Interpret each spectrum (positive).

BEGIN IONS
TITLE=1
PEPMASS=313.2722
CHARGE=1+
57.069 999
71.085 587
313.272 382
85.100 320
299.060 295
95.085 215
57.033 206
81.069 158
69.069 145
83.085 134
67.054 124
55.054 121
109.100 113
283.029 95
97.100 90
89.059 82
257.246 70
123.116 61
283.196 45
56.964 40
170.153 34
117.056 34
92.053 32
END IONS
A weak lead: MG 16:0, C19H38O4, [M+H-H2O]+. RT = 3.4 min.
Peak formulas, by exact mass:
- 55.054: C4H7+
- 57.033: C3H5O+
- 57.069: C4H9+
- 67.054: C5H7+
- 69.069: C5H9+
- 71.085: C5H11+
- 81.069: C6H9+
- 83.085: C6H11+
- 85.100: C6H13+
- 95.085: C7H11+
- 97.100: C7H13+
- 109.100: C8H13+
- 123.116: C9H15+
- 257.246: C16H33O2+ loss of C3H4O
- 313.272: C19H37O3+ (precursor)

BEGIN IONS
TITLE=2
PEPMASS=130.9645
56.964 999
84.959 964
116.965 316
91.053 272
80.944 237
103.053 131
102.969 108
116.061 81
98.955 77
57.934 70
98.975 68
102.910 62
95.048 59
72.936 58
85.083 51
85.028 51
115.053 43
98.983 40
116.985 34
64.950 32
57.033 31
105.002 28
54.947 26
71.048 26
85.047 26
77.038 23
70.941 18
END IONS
Probably not a sample metabolite as such: calcium adduct ion, CaC2H3O4+. This scan alone may not settle the call. RT = 3.4 min

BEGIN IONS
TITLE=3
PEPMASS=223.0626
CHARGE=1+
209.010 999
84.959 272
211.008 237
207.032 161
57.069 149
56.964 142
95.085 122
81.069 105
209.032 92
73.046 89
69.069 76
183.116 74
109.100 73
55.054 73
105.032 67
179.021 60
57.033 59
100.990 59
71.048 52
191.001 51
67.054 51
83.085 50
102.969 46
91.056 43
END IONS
Low-mass fragments fit 95.085 C7H11+, 83.085 C6H11+, 81.069 C6H9+, 71.048 C4H7O+, 69.069 C5H9+, 67.054 C5H7+, 57.069 C4H9+, 57.033 C3H5O+, 55.054 C4H7+. RT = 3.4 min

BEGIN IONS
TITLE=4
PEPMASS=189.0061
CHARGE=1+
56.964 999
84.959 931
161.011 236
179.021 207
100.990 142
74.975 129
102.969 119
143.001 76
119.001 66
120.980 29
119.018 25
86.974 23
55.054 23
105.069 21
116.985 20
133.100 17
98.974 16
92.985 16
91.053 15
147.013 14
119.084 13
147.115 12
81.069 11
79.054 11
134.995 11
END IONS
Probably not a sample metabolite as such: calcium adduct ion, CaC5H9O5+. RT = 3.4 min

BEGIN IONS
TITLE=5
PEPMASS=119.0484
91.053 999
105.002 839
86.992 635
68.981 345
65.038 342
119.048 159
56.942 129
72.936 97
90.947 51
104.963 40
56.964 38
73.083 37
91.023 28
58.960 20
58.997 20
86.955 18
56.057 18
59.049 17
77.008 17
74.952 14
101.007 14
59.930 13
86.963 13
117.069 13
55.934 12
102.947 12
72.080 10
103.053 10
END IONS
Ion formula C8H7O+; adduct and structure open. Possibly formed in the source. Much of the strong signal is not assigned to this ion. RT = 3.4 min

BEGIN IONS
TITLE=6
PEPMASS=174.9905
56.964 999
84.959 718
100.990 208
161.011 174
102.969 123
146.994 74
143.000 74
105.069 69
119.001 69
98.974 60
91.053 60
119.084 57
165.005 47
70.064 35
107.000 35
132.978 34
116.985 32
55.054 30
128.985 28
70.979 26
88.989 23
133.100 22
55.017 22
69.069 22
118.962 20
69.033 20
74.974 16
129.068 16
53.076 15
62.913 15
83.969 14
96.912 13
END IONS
Probably not a sample metabolite as such: calcium adduct ion, CaC4H7O5+. This scan alone may not settle the call. RT = 3.4 min

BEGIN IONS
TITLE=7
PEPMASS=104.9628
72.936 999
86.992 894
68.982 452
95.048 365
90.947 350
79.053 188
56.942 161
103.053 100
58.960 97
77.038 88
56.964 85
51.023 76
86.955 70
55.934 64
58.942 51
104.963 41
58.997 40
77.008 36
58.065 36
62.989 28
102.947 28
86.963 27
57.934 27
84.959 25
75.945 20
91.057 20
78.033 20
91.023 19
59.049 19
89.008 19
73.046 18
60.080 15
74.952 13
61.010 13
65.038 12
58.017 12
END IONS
Losses from the precursor: CH4O to 72.936. RT = 3.3 min

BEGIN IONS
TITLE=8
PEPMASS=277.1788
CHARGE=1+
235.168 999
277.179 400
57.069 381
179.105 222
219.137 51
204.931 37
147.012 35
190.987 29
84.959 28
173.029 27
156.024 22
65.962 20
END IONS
[M+H]+ of C17H24O3; a weak lead is (2,6-ditert-butyl-4-formylphenyl) acetate, CC(=O)Oc1c(C(C)(C)C)cc(C=O)cc1C(C)(C)C or something close to it. RT = 3.3 min.
Structure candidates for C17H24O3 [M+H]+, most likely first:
- (2,6-ditert-butyl-4-formylphenyl) acetate, CC(=O)Oc1c(C(C)(C)C)cc(C=O)cc1C(C)(C)C (0.29)
- (2,4-ditert-butyl-6-formylphenyl) acetate, CC(=O)Oc1c(C=O)cc(C(C)(C)C)cc1C(C)(C)C (0.05)
- (3,6-ditert-butyl-2-formylphenyl) acetate, CC(=O)Oc1c(C(C)(C)C)ccc(C(C)(C)C)c1C=O (0.03)
- CC(=O)OC=C1C=C(C(C)(C)C)C(=O)C(C(C)(C)C)=C1 (0.03)
- not listed (0.60)
Peak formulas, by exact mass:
- 57.069: C4H9+
- 179.105: C11H15O2+ loss of C6H10O
- 219.137: C14H19O2+ loss of C3H6O
- 235.168: C15H23O2+ loss of C2H2O
- 277.179: C17H25O3+ (precursor)

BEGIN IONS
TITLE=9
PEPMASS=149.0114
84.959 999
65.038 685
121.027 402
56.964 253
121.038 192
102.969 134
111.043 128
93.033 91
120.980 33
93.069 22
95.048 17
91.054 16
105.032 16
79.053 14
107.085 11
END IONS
Losses from the precursor: C2H6O to 102.969. RT = 3.4 min

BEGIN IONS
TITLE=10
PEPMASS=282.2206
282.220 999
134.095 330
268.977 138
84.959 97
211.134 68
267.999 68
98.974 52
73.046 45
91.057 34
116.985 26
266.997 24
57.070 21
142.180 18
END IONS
Ion formula C20H28N+; adduct and structure open. RT = 3.3 min

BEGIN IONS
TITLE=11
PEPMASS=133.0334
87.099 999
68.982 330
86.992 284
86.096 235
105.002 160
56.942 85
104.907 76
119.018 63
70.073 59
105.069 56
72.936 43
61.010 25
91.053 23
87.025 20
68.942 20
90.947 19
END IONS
Probably not a sample metabolite as such: magnesium adduct ion, MgC3H9O4+. This scan alone may not settle the call. RT = 3.3 min

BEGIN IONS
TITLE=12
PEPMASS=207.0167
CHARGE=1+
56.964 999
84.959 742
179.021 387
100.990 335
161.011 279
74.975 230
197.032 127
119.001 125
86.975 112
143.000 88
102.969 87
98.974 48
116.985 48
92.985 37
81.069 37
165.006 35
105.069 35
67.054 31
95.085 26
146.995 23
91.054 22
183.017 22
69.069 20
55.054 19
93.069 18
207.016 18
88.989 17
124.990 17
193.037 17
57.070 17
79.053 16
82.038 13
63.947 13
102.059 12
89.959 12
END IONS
Probably not a sample metabolite as such: calcium adduct ion, CaC5H11O6+. RT = 3.3 min

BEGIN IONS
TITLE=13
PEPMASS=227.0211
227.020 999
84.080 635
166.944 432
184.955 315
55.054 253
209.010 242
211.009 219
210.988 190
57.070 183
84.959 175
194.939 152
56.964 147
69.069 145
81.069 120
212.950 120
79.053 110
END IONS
Losses from the precursor: H2O to 209.010. Low-mass fragments fit 79.053 C6H7+, 69.069 C5H9+, 57.070 C4H9+, 55.054 C4H7+. RT = 3.4 min

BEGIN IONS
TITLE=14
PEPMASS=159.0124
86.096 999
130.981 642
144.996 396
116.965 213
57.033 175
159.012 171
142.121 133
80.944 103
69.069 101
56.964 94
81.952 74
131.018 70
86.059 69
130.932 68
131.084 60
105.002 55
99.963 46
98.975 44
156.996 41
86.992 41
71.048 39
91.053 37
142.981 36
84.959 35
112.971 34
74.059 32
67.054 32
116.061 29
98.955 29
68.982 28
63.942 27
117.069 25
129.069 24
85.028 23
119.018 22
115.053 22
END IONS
Losses from the precursor: C2H4 to 130.981, C3H6 to 116.965. Low-mass fragments fit 57.033 C3H5O+. RT = 3.3 min

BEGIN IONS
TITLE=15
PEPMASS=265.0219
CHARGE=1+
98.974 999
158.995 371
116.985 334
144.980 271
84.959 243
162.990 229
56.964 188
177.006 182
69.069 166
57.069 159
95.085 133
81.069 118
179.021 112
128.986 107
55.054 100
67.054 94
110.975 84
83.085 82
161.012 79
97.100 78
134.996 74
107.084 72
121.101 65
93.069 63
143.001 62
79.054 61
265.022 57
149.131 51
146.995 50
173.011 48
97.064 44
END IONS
Losses from the precursor: C3H2O3 to 179.021, C6H12O6 to 84.959. Low-mass fragments fit 57.069 C4H9+, 55.054 C4H7+. RT = 3.4 min

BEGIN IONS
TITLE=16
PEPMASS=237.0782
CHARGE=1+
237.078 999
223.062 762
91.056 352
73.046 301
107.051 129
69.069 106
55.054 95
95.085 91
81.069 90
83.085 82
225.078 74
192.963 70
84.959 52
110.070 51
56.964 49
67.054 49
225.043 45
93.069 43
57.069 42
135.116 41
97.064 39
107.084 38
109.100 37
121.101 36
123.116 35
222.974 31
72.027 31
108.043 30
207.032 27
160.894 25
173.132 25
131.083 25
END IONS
Likely siloxane background ion. RT = 3.4 min

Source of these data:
Organism or sample type: Homo sapiens
MS platform: Orbitrap Fusion Lumos
This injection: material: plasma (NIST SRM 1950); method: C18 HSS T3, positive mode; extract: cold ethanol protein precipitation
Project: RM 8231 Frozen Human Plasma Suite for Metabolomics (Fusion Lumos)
